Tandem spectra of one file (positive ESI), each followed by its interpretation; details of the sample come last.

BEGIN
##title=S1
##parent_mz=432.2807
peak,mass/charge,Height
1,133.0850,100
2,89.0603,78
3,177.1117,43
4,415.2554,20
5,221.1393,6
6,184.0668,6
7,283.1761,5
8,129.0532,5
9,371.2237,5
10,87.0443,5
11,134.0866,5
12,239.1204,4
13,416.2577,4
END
Likely Nonaethylene glycol, OCCOCCOCCOCCOCCOCCOCCOCCOCCO (C18H38O10, [M+NH4]+). Retention 178 s.
Fragment ions: 87.0443 C4H7O2+ | 89.0603 C4H9O2+ | 129.0532 C6H9O3+ | 133.0850 C6H13O3+ | 177.1117 C8H17O4+ | 221.1393 C10H21O5+ | 283.1761 C12H27O7+ | 371.2237 C16H35O9+ (C2H7NO lost) | 415.2554 C18H39O10+ (NH3 lost)
Structure candidates for C18H38O10 [M+NH4]+, most likely first: 0.87 Nonaethylene glycol, OCCOCCOCCOCCOCCOCCOCCOCCOCCO | 0.13 none of these

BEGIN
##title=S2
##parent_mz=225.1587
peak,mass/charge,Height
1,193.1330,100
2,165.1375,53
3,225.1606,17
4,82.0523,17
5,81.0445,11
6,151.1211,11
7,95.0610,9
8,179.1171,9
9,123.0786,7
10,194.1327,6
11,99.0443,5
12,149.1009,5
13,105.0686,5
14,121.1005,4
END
Likely formula C12H20N2O2 ([M+H]+, ion C12H21N2O2+). Retention 188 s.
Fragment ions: 81.0445 C4H5N2+ | 95.0610 C5H7N2+ | 99.0443 C5H7O2+ | 105.0686 C8H9+ | 121.1005 C9H13+ | 165.1375 C10H17N2+ (C2H4O2 lost) | 179.1171 C10H15N2O+ (C2H6O lost) | 193.1330 C11H17N2O+ (CH4O lost) | 225.1606 C12H21N2O2+ precursor
Structure candidates for C12H20N2O2 [M+H]+, most likely first: 0.14 COC(=O)CCCCCCCc1cnc[nH]1 (in silico) | 0.86 none of these

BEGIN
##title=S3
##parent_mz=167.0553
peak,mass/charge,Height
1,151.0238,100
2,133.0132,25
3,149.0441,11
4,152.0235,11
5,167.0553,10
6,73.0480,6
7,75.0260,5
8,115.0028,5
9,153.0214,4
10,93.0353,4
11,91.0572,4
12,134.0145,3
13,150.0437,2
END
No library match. Formula candidates: C6H7N4O2+, score 0.10. Precursor loses H2O to 149.0441. Retention 194 s.

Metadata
Species: Leptospira
Mass spectrometer: maXis
Study design: Three Leptospira strains were grown in two media, a minimal medium and a medium with vitamin B12, to compare their metabolite profiles. Blanks and standard mixes were run alongside the cultures.
Method: C18 LC-MS/MS positive mode, maXis
Medium: minimal medium
Strain: Manilae
Title: Leptospira-media-test
Keywords: Leptospira media
